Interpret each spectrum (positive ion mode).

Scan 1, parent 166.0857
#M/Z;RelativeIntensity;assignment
84.9598;57;
102.9700;10;
103.0540;4;C8H7+ (loss of CH5NO2)
120.0803;100;C8H10N+ phenylalanine immonium
131.0485;3;
143.9961;3;
166.0855;4;precursor
Best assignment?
Likely Phenylalanine, NC(Cc1ccccc1)C(=O)O (C9H11NO2, [M+H]+). Eluted at 0.6 min.
Ranked candidates for C9H11NO2 [M+H]+: 0.83 Phenylalanine, NC(Cc1ccccc1)C(=O)O | 0.17 none of these

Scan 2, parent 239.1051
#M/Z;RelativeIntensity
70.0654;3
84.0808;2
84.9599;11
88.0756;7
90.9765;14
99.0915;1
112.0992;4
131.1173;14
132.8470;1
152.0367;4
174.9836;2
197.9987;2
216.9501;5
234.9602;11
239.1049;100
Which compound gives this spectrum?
Likely 4-(2-Hydroxyethyl)-1-piperazineethanesulfonic acid, O=S(=O)(O)CCN1CCN(CCO)CC1 (C8H18N2O4S, [M+H]+). Eluted at 0.6 min.

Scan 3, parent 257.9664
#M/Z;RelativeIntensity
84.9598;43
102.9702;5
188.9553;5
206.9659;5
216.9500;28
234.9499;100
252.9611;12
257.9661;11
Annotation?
Likely inorganic or metal-containing ion. Eluted at 0.6 min.

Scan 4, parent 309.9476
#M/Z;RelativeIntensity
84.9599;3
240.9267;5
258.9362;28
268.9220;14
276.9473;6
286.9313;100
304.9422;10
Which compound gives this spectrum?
Likely inorganic or metal-containing ion. Eluted at 0.6 min.

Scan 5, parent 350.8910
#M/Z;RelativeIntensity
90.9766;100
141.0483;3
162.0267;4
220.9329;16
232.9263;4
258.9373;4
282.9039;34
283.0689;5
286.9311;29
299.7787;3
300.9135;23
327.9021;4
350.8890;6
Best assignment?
Likely inorganic or metal-containing ion. Eluted at 0.8 min.

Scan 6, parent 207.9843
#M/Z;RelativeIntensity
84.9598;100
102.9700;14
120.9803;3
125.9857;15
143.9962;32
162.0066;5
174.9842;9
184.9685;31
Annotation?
Likely inorganic or metal-containing ion. Eluted at 0.9 min.

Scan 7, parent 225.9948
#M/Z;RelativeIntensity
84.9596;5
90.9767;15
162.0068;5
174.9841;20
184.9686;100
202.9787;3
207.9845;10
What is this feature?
Likely inorganic or metal-containing ion. Eluted at 1.0 min.

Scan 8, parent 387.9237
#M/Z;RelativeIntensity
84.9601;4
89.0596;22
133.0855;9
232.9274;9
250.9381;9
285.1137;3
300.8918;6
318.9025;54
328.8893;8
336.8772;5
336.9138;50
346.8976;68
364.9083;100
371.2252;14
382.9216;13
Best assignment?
Likely inorganic or metal-containing ion. Eluted at 1.1 min.

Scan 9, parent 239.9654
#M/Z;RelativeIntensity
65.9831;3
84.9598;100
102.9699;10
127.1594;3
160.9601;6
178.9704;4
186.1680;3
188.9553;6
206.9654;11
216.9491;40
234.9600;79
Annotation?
Likely inorganic or metal-containing ion. Eluted at 1.1 min.

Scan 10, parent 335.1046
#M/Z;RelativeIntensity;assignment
53.0391;1;
58.0416;1;
81.0449;1;C4H5N2+
84.9597;1;
90.9767;13;
91.0542;9;C7H7+
100.0390;4;C4H6NO2+
108.0858;1;
113.0287;1;
114.0365;2;C5H8NS+
126.0365;2;C6H8NS+
128.0524;15;C6H10NS+
130.0653;1;C9H8N+
144.0284;1;C5H6NO4+
159.0911;6;C10H11N2+
160.0418;9;C6H10NO2S+
172.0415;1;C7H10NO2S+
173.0497;3;
174.0574;1;C7H12NO2S+
176.0698;8;C10H10NO2+
189.0469;1;C10H9N2S+
190.0551;1;
191.0632;1;C10H11N2S+
220.9341;2;
243.0943;3;C14H15N2S+ (loss of C2H4O4)
284.9375;1;
289.0992;20;C15H17N2O2S+ (loss of CH2O2)
294.9173;3;
311.9439;1;
335.1046;100;precursor
Annotation?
Likely Penicillin G, CC1(C)SC2C(NC(=O)Cc3ccccc3)C(=O)N2C1C(=O)O or a close isomer (C16H18N2O4S, [M+H]+). Class: Peptidomimetics. Eluted at 1.2 min.
Ranked candidates for C16H18N2O4S [M+H]+: 0.81 Penicillin G, CC1(C)SC2C(NC(=O)Cc3ccccc3)C(=O)N2C1C(=O)O | 0.06 benzylpenillic acid, CC1(C)SC2C(C(=O)O)N=C(Cc3ccccc3)N2C1C(=O)O | 0.13 none of these

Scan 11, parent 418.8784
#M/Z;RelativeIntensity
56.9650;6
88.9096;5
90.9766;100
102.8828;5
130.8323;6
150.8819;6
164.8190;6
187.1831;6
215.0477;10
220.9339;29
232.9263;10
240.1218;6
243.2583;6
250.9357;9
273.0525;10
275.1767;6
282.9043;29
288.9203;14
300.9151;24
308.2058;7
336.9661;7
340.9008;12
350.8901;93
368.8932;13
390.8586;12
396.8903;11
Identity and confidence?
Likely inorganic or metal-containing ion. Eluted at 1.2 min.

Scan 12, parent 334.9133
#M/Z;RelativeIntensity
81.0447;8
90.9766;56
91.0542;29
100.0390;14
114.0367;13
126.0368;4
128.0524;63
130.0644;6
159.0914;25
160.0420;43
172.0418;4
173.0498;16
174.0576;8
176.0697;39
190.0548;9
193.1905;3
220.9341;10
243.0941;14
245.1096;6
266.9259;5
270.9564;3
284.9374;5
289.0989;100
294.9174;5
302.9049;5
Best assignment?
Likely inorganic or metal-containing ion. This scan alone may not settle the call. Eluted at 1.2 min.

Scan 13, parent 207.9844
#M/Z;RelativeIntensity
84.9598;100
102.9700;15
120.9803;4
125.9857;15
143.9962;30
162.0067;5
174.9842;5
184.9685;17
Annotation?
Likely inorganic or metal-containing ion. Eluted at 1.2 min.

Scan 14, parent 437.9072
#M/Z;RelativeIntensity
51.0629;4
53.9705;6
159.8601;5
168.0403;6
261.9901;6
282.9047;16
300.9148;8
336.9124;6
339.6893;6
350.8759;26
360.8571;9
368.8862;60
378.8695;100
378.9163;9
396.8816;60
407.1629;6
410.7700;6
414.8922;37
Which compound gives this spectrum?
Likely inorganic or metal-containing ion. Eluted at 1.3 min.

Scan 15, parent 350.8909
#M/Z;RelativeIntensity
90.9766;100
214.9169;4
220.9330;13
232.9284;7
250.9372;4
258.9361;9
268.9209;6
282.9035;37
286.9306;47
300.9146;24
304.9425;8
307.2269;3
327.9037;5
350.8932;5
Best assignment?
Likely inorganic or metal-containing ion. Eluted at 1.3 min.

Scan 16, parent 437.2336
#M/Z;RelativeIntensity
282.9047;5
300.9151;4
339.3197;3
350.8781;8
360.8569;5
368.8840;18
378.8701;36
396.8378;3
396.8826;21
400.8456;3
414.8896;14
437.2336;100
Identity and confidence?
The ion is C18H38NaO10+. This ion alone may not settle the call. Eluted at 1.3 min.

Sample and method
Source: Homo sapiens
Study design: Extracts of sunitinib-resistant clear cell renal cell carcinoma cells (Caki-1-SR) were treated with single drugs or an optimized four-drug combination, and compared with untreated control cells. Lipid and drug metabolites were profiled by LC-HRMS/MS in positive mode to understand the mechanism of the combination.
Run details: treatment: metformin; material: cancer cell extract; method: positive mode LC-MS, Q Exactive
Project: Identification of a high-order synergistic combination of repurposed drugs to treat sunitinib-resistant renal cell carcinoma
Tags: cancer cells
Repository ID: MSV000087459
